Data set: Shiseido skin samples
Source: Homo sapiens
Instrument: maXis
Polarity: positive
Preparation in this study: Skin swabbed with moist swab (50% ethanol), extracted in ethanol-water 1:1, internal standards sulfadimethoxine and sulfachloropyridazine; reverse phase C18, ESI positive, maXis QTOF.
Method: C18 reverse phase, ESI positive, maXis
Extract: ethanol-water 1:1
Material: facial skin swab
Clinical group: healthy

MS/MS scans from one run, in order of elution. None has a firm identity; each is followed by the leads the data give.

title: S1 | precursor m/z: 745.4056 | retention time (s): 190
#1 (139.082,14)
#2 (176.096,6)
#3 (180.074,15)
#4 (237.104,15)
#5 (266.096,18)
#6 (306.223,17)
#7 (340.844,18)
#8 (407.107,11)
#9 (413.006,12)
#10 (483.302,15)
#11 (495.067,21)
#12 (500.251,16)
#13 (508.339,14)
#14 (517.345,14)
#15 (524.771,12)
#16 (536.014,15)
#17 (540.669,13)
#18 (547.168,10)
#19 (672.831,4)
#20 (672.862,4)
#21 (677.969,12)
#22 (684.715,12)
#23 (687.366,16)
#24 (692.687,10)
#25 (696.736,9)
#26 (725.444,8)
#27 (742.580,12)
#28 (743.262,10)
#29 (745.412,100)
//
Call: Ion formula probably C30H65O20+. This ion alone may not settle the call.

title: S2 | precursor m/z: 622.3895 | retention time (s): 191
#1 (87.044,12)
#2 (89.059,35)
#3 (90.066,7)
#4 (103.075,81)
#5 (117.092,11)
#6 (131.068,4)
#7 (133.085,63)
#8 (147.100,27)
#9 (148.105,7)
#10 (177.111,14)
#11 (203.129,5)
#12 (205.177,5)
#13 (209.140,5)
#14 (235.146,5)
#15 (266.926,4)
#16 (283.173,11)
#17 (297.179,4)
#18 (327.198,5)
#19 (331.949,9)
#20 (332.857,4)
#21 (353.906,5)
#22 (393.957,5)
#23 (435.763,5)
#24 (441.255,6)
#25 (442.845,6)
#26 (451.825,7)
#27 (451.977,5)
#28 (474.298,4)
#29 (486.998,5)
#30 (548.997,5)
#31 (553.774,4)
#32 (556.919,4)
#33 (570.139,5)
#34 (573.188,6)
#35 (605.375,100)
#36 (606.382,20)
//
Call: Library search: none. Formula: undetermined. By mass alone: 89.059 C4H9O2+, 87.044 C4H7O2+. Commonly read as 89.059 (polyethylene glycol unit), though other structures fit.

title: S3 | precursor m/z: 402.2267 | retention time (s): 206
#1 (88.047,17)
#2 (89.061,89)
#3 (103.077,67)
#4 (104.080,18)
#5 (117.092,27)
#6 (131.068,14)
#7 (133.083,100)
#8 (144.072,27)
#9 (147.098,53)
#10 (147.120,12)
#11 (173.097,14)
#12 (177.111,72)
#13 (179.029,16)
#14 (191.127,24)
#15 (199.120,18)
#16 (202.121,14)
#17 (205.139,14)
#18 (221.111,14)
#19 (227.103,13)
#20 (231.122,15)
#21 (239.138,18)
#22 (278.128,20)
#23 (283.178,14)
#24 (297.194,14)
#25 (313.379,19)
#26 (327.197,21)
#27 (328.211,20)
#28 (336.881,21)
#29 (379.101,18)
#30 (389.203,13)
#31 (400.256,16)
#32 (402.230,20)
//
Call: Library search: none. Formula: undetermined. Precursor loses C2H5NO2 to 327.197. By mass alone: 103.077 C5H11O2+, 89.061 C4H9O2+. Commonly read as 89.061 (polyethylene glycol unit), though other structures fit.

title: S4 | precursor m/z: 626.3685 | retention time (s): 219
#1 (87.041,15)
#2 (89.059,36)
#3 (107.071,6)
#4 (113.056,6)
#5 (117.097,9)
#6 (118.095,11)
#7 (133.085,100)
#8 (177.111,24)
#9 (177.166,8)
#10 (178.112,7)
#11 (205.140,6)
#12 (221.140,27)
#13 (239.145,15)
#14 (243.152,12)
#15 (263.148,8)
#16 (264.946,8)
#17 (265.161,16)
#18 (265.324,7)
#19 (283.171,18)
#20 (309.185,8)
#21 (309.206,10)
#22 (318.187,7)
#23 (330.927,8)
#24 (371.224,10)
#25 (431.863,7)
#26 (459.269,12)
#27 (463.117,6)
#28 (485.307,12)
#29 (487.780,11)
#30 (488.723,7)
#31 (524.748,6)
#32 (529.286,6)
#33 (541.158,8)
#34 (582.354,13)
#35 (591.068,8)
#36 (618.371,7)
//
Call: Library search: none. Formula: undetermined. By mass alone: 89.059 C4H9O2+. Commonly read as 89.059 (polyethylene glycol unit), though other structures fit.

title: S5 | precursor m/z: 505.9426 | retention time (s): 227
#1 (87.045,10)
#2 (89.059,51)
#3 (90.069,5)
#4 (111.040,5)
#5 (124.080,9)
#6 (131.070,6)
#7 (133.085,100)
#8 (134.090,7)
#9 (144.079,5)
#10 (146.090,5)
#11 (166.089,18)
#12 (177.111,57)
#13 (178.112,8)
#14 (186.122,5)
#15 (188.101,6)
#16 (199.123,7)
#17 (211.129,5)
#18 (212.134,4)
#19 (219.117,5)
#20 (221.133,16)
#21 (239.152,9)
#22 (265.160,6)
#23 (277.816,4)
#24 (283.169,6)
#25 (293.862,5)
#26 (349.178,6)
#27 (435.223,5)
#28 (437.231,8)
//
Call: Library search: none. Formula: undetermined. By mass alone: 89.059 C4H9O2+, 87.045 C4H7O2+. Commonly read as 89.059 (polyethylene glycol unit), though other structures fit.

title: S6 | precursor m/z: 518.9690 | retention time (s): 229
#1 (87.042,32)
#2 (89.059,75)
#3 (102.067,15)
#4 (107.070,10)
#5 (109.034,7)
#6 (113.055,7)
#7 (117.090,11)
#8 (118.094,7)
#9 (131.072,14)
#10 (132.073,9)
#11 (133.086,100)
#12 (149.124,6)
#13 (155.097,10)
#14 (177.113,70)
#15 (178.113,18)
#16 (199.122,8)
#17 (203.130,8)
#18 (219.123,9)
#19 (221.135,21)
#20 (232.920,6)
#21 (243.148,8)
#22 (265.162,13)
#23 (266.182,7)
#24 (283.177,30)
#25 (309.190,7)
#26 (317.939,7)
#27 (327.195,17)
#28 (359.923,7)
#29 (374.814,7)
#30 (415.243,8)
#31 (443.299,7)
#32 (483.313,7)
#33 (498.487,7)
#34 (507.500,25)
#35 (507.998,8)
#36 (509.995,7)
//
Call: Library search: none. Formula: undetermined. By mass alone: 89.059 C4H9O2+, 87.042 C4H7O2+. Commonly read as 89.059 (polyethylene glycol unit), though other structures fit.

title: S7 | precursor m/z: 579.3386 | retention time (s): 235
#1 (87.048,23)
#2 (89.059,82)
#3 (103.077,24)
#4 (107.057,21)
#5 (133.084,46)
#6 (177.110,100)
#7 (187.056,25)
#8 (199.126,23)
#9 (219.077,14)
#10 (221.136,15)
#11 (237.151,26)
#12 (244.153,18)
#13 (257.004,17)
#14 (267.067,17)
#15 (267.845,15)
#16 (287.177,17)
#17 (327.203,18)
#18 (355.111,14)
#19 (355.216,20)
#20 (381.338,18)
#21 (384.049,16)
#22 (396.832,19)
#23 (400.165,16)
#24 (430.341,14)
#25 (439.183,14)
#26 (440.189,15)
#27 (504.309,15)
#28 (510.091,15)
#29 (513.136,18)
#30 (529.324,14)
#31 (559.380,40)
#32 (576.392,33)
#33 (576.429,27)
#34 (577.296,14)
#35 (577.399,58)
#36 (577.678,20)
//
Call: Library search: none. Formula: undetermined. Precursor loses C2H5NO2 to 504.309. By mass alone: 89.059 C4H9O2+. Commonly read as 89.059 (polyethylene glycol unit), though other structures fit.

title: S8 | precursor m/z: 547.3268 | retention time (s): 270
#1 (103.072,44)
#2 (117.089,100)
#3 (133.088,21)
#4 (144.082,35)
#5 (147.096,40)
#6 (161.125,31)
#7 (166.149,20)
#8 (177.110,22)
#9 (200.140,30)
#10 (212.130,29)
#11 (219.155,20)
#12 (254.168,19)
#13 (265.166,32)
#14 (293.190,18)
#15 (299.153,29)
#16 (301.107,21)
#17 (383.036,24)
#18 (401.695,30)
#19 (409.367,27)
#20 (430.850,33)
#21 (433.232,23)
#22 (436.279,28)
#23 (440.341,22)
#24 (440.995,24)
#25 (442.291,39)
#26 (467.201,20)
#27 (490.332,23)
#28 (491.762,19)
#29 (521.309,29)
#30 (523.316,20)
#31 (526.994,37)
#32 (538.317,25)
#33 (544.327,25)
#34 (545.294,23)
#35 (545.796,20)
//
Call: Ion formula probably C24H51O13+. This scan alone may not settle the call. Some main peaks are unassigned, so the spectrum may be mixed.

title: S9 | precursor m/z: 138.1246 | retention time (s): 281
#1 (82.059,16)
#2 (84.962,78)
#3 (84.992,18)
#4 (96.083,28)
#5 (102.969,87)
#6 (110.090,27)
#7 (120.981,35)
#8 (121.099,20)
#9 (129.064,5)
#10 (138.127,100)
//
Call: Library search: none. Formula: undetermined. Precursor loses NH3 to 121.099.

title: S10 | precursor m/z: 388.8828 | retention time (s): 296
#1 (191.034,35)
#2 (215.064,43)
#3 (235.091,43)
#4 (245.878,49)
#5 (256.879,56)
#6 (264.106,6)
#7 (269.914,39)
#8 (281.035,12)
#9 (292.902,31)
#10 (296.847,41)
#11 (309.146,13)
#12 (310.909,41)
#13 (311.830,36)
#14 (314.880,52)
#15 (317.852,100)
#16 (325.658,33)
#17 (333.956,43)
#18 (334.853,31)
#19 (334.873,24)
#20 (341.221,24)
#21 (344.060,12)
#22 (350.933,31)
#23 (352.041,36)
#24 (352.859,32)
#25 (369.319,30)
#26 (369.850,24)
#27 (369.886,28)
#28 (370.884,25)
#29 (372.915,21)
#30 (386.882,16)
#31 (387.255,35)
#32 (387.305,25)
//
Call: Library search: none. Formula: undetermined. Precursor loses 2 H2O to 352.859, 3 H2O to 334.853, C2H2O3 to 314.880.

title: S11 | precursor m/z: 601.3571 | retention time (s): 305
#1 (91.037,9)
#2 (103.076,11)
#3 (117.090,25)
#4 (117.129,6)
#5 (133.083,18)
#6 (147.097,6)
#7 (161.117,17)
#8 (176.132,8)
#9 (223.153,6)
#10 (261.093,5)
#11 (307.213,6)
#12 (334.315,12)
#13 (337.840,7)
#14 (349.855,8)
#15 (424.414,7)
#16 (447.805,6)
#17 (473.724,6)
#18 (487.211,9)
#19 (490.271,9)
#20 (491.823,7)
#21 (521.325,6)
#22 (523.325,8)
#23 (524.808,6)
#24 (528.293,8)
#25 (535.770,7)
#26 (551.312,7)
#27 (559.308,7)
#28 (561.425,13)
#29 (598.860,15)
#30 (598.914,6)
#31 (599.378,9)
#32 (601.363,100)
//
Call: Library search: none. Formula: undetermined. Precursor loses C3H6 to 559.308. By mass alone: 117.129 C7H17O+.

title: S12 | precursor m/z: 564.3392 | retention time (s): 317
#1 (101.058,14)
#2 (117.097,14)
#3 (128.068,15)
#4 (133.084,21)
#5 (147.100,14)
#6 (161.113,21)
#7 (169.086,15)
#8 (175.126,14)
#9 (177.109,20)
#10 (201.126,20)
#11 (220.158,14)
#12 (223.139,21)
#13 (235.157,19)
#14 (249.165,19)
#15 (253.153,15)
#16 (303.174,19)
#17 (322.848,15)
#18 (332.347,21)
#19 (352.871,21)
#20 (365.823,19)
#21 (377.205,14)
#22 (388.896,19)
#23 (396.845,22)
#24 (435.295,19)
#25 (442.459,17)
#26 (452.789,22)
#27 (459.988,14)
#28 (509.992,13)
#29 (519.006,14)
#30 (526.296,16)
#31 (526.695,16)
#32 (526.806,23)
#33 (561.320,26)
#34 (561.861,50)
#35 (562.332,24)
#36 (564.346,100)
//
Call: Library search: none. Formula: undetermined. Precursor loses C5H7NO3 to 435.295.

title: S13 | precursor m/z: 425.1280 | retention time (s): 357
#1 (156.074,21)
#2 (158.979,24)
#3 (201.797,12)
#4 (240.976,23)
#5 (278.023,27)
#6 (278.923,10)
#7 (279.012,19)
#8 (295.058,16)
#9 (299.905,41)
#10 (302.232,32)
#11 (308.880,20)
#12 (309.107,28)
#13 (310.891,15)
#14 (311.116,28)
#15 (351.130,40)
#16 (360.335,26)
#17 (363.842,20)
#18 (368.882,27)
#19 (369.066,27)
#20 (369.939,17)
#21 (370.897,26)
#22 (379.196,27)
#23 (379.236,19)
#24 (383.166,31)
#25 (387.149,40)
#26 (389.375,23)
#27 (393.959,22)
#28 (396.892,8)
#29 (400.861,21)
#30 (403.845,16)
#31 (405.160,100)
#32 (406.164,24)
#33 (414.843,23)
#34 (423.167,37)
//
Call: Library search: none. Formula: undetermined. Precursor loses C4H8 to 369.066, C2H2O3 to 351.130.

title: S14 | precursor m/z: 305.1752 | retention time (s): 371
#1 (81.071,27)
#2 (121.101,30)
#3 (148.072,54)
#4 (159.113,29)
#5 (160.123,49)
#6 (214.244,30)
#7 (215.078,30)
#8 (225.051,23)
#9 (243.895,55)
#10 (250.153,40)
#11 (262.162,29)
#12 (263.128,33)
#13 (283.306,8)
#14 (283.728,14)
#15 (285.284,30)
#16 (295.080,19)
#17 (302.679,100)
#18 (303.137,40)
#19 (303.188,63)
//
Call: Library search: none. Formula: undetermined. Precursor loses C3H6 to 263.128. By mass alone: 81.071 C6H9+.

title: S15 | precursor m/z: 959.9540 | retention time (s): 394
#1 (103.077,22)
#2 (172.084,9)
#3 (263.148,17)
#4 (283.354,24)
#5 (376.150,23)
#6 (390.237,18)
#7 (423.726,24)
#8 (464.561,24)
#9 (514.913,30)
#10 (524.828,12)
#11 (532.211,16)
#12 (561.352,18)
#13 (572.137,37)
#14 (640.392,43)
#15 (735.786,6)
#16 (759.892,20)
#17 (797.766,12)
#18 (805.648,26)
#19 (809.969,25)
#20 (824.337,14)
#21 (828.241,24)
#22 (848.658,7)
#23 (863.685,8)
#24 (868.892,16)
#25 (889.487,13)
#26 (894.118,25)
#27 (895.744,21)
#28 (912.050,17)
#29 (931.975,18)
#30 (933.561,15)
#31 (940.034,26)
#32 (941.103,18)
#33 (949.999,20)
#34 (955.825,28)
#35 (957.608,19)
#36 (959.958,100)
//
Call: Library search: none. Formula: undetermined. Precursor loses C3H9NO2 to 868.892. By mass alone: 103.077 C5H11O2+.

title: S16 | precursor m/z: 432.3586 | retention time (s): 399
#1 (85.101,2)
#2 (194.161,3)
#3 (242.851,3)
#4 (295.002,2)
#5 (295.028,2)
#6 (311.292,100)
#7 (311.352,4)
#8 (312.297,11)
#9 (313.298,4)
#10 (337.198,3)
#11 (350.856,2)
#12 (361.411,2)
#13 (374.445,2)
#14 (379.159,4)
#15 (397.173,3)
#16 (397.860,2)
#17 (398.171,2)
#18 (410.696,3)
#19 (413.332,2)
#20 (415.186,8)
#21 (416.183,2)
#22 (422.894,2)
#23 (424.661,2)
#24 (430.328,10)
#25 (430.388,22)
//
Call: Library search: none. Candidate ion formulas, none certain: C26H46N3O2+ (score 0.16, explains 31%).
